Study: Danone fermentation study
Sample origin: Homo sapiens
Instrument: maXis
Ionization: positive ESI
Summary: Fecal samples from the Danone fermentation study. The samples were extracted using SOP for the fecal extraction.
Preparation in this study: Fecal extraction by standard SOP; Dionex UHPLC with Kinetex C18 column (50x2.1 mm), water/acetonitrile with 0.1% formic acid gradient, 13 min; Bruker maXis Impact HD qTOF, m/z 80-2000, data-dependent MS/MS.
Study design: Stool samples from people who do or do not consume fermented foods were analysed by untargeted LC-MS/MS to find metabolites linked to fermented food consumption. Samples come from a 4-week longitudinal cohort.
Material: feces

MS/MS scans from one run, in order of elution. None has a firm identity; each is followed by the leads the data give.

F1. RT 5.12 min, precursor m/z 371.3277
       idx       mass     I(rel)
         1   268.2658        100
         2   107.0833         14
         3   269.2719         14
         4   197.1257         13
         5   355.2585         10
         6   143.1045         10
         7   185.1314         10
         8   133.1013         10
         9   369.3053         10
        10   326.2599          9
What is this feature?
Best ion formula, uncertain: C21H43N2O3+. This scan alone may not settle the call.

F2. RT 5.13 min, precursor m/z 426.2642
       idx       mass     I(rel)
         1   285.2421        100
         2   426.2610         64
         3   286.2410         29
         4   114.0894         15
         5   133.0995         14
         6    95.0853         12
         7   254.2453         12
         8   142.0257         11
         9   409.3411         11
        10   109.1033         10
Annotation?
By mass alone: 95.0853 C7H11+. No formula scored well. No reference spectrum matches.

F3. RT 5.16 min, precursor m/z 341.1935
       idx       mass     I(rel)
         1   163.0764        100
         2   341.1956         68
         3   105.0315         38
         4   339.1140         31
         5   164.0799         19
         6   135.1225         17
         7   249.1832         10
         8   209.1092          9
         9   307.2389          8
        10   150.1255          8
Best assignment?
No formula scored well. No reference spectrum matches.

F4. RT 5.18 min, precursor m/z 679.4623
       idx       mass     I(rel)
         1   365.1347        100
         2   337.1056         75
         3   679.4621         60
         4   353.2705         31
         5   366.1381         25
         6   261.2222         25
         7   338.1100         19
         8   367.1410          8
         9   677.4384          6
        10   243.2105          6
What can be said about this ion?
Best ion formula, uncertain: C33H68NaO12+. This ion alone may not settle the call.

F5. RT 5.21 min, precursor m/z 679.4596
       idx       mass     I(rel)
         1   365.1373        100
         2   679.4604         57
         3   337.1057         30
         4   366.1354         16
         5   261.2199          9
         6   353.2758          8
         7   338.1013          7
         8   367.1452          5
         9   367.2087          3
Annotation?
Best ion formula, uncertain: C33H68NaO12+. This ion alone may not settle the call.

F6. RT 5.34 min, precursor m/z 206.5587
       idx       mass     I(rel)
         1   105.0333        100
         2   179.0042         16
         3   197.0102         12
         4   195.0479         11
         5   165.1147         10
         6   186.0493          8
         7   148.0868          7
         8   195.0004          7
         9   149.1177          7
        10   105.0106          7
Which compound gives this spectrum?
No formula scored well. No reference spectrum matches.

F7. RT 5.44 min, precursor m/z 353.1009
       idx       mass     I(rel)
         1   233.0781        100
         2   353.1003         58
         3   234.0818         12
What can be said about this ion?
Best ion formula, uncertain: C18H18NaO6+. This scan alone may not settle the call. Estimated probability 0.80.
Peak formulas, by exact mass: 353.1003 C18H18NaO6+ (precursor) | 233.0781 C11H14NaO4+ loss of C7H4O2

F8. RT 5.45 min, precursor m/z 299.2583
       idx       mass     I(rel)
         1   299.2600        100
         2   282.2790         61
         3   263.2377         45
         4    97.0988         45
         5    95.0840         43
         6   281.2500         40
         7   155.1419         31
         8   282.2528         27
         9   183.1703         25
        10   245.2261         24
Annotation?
Ion formula C18H35O3+; adduct and structure open.

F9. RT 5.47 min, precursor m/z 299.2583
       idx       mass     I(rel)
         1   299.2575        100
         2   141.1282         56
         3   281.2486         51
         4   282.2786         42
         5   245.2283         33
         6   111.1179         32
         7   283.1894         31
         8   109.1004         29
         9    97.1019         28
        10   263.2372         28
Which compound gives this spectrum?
Ion formula C18H35O3+; adduct and structure open.

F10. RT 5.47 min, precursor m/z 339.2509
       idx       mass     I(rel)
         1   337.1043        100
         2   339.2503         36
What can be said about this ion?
Best ion formula, uncertain: C18H36NaO4+. Much of the strong signal is not assigned to this ion.

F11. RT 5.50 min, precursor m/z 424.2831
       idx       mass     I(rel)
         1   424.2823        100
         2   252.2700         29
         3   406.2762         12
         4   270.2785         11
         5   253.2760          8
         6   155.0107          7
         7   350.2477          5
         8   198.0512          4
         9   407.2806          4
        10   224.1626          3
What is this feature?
Best ion formula, uncertain: C20H43NO6P+. Estimated probability 0.80.
Peak formulas, by exact mass: 424.2823 C20H43NO6P+ (precursor) | 270.2785 C17H36NO+ loss of C3H7O5P | 252.2700 C17H34N+ loss of C3H9O6P | 155.0107 C3H8O5P+

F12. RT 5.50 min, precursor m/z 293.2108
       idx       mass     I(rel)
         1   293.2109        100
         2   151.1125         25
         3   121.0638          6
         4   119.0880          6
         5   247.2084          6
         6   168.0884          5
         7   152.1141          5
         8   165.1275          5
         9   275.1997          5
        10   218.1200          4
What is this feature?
Ion formula C18H29O3+; adduct and structure open.

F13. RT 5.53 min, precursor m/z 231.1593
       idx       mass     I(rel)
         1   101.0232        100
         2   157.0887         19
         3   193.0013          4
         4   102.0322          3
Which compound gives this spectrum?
Likely Dibutyl succinate, CCCCOC(=O)CCC(=O)OCCCC (C12H22O4, [M+H]+). Likely class: Fatty Acyls. This scan alone may not settle the call. Estimated probability 0.78.
Peak formulas, by exact mass: 101.0232 C4H5O3+ loss of C8H18O
Possible structures for C12H22O4 [M+H]+ (probability): Dibutyl succinate, CCCCOC(=O)CCC(=O)OCCCC (0.78) | something else (0.22)

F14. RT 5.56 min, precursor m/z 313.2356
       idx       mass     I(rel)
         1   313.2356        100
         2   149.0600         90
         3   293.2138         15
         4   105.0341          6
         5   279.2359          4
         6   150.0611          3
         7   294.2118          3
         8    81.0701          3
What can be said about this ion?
Best ion formula, uncertain: C16H34NaO4+. This ion alone may not settle the call.

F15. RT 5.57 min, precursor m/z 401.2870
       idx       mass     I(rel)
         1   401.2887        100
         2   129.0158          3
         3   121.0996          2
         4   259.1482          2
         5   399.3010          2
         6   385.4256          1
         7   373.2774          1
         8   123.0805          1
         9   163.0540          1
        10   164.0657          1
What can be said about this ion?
Best ion formula, uncertain: C20H42NaO6+. This ion alone may not settle the call.

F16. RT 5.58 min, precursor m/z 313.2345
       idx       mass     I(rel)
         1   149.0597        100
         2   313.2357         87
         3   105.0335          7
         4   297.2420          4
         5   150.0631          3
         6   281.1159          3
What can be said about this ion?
Best ion formula, uncertain: C16H34NaO4+. This ion alone may not settle the call.

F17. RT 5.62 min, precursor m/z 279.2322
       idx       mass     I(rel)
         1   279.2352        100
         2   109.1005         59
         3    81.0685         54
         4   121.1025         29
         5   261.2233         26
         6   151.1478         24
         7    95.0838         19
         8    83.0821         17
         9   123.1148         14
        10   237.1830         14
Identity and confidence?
By mass alone: 151.1478 C11H19+. No formula scored well. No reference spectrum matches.

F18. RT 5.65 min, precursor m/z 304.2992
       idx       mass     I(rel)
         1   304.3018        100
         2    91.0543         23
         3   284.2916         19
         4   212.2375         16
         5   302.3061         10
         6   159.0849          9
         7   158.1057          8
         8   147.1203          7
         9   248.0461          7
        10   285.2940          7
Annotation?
[M]+ of C21H38N; a weak lead is Benzododecinium, CCCCCCCCCCCC[N+](C)(C)Cc1ccccc1 or something close to it.

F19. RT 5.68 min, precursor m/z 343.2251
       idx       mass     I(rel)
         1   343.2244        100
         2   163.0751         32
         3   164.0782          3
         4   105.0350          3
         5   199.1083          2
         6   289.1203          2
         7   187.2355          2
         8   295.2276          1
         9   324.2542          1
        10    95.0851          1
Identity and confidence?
Likely Grindelic acid, CC1=CCC2C(C)(C)CCCC2(C)C12CCC(C)(CC(=O)O)O2 (C20H32O3, [M+Na]+). Likely class: Prenol lipids. Estimated probability 0.83.
Peak formulas, by exact mass: 343.2244 C20H32NaO3+ (precursor) | 295.2276 C18H31O3+ loss of C2HNa | 163.0751 C10H11O2+ loss of C10H21NaO
Possible structures for C20H32O3 [M+Na]+ (probability): Grindelic acid, CC1=CCC2C(C)(C)CCCC2(C)C12CCC(C)(CC(=O)O)O2 (0.83) | something else (0.17)

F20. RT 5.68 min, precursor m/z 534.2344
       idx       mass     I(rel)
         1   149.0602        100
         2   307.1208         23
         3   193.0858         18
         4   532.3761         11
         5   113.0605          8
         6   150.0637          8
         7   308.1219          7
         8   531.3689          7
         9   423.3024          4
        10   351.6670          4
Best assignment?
Best ion formula, uncertain: C27H36NO10+. This ion alone may not settle the call. Estimated probability 0.79.
Peak formulas, by exact mass: 307.1208 C19H17NO3+• | 193.0858 C11H13O3+ | 149.0602 C9H9O2+ | 113.0605 C6H9O2+

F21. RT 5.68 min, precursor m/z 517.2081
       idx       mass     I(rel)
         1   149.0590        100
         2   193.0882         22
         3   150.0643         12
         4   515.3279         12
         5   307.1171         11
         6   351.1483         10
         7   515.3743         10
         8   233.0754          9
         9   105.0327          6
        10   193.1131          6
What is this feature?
Best ion formula, uncertain: C27H33O10+. This scan alone may not settle the call. Estimated probability 0.77.
Peak formulas, by exact mass: 307.1171 C16H19O6+ | 149.0590 C9H9O2+ | 105.0327 C7H5O+

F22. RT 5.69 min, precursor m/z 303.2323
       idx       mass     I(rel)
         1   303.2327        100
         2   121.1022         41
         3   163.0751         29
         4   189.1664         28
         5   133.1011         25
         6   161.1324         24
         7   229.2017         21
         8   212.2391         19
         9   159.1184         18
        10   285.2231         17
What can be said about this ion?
Ion formula C20H31O2+; adduct and structure open. This scan alone may not settle the call.

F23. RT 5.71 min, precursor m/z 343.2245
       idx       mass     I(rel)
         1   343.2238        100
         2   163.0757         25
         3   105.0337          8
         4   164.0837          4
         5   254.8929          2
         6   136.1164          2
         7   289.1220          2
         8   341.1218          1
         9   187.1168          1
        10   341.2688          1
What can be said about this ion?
Best ion formula, uncertain: C20H32NaO3+. Estimated probability 0.57.
Peak formulas, by exact mass: 343.2238 C20H32NaO3+ (precursor) | 164.0837 C10H12O2+• | 163.0757 C10H11O2+ loss of C10H21NaO | 105.0337 C7H5O+

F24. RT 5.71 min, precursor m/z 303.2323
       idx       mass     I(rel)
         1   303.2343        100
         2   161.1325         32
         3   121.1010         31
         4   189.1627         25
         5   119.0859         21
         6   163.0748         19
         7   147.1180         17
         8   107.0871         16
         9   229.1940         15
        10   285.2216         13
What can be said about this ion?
Neutral losses: H2O to 285.2216. By mass alone: 161.1325 C12H17+, 121.1010 C9H13+, 119.0859 C9H11+. No formula scored well. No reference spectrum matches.

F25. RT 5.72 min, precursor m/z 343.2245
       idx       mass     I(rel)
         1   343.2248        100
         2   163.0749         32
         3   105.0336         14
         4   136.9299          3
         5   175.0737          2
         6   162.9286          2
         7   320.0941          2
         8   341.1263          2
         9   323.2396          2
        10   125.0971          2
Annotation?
Best ion formula, uncertain: C20H32NaO3+. Estimated probability 0.59.
Peak formulas, by exact mass: 343.2248 C20H32NaO3+ (precursor) | 175.0737 C9H12NaO2+ loss of C11H20O | 163.0749 C10H11O2+ loss of C10H21NaO | 125.0971 C8H13O+ | 105.0336 C7H5O+

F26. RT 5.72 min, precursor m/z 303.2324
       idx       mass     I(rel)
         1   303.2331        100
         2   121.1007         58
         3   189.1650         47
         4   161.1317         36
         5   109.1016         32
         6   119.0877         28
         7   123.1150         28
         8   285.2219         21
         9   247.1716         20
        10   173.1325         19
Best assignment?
Ion formula C20H31O2+; adduct and structure open.

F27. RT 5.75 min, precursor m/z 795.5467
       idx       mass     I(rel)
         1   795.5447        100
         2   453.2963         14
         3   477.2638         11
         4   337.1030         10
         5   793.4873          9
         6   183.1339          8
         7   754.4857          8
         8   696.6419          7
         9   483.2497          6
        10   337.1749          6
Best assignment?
Best ion formula, uncertain: C39H80NaO14+. This ion alone may not settle the call.

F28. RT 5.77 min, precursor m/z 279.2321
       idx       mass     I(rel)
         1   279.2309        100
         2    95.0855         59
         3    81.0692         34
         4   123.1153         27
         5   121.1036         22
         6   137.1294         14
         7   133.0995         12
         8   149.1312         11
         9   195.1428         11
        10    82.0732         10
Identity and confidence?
Ion formula C18H31O2+; adduct and structure open.

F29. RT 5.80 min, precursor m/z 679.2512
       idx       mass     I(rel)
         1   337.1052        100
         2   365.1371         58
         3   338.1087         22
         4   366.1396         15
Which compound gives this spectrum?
Best ion formula, uncertain: C38H40NaO10+. This ion alone may not settle the call. Estimated probability 0.60.
Peak formulas, by exact mass: 365.1371 C20H22NaO5+ | 337.1052 C18H18NaO5+

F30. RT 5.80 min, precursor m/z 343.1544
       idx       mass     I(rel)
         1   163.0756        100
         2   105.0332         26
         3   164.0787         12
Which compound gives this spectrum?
[M+H]+ of C20H22O5; probably Di(propylene glycol) dibenzoate, CC(COCC(C)OC(=O)c1ccccc1)OC(=O)c1ccccc1 or a near isomer. Likely class: Benzene and substituted derivatives. Estimated probability 0.84.
Peak formulas, by exact mass: 163.0756 C10H11O2+ loss of C10H12O3 | 105.0332 C7H5O+
Possible structures for C20H22O5 [M+H]+ (probability): Di(propylene glycol) dibenzoate, CC(COCC(C)OC(=O)c1ccccc1)OC(=O)c1ccccc1 (0.34) | 2-(2-benzoyloxypropoxy)propyl benzoate, CC(COC(=O)c1ccccc1)OCC(C)OC(=O)c1ccccc1 (0.11) | 3-(3-benzoyloxypropoxy)propyl benzoate, O=C(OCCCOCCCOC(=O)c1ccccc1)c1ccccc1 (0.10) | 2-(1-benzoyloxypropan-2-yloxy)propyl benzoate, CC(COC(=O)c1ccccc1)OC(C)COC(=O)c1ccccc1 (0.09) | something else (0.36)

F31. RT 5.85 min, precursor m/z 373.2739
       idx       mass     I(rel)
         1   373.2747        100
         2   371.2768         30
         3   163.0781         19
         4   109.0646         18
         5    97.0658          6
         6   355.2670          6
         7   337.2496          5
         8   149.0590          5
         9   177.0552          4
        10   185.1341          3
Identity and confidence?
Best ion formula, uncertain: C24H37O3+.

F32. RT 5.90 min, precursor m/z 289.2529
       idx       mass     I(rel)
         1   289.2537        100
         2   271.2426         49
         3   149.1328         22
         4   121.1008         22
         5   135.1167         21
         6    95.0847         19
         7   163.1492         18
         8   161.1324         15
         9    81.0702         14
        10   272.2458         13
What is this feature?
C20H33O+; most likely C20H32O as [M+H]+. No structure assigned. Estimated probability 0.82.
Peak formulas, by exact mass: 289.2537 C20H33O+ (precursor) | 271.2426 C20H31+ loss of H2O | 163.1492 C12H19+ loss of C8H14O | 161.1324 C12H17+ loss of C8H16O | 149.1328 C11H17+ loss of C9H16O | 135.1167 C10H15+ loss of C10H18O | 121.1008 C9H13+ loss of C11H20O | 95.0847 C7H11+ loss of C13H22O | 81.0702 C6H9+

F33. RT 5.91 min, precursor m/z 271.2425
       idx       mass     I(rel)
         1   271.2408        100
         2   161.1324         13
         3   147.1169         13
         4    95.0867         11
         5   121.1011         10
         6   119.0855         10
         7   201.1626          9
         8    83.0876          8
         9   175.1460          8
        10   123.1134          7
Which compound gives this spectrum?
Ion formula C20H31+; adduct and structure open.

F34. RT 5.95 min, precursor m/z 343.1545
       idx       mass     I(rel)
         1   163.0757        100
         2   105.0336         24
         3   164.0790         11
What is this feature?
[M+H]+ of C20H22O5; probably Di(propylene glycol) dibenzoate, CC(COCC(C)OC(=O)c1ccccc1)OC(=O)c1ccccc1 or a near isomer. Likely class: Benzene and substituted derivatives. Estimated probability 0.84.
Peak formulas, by exact mass: 163.0757 C10H11O2+ loss of C10H12O3 | 105.0336 C7H5O+
Possible structures for C20H22O5 [M+H]+ (probability): Di(propylene glycol) dibenzoate, CC(COCC(C)OC(=O)c1ccccc1)OC(=O)c1ccccc1 (0.34) | 2-(2-benzoyloxypropoxy)propyl benzoate, CC(COC(=O)c1ccccc1)OCC(C)OC(=O)c1ccccc1 (0.11) | 3-(3-benzoyloxypropoxy)propyl benzoate, O=C(OCCCOCCCOC(=O)c1ccccc1)c1ccccc1 (0.10) | 2-(1-benzoyloxypropan-2-yloxy)propyl benzoate, CC(COC(=O)c1ccccc1)OC(C)COC(=O)c1ccccc1 (0.09) | something else (0.36)
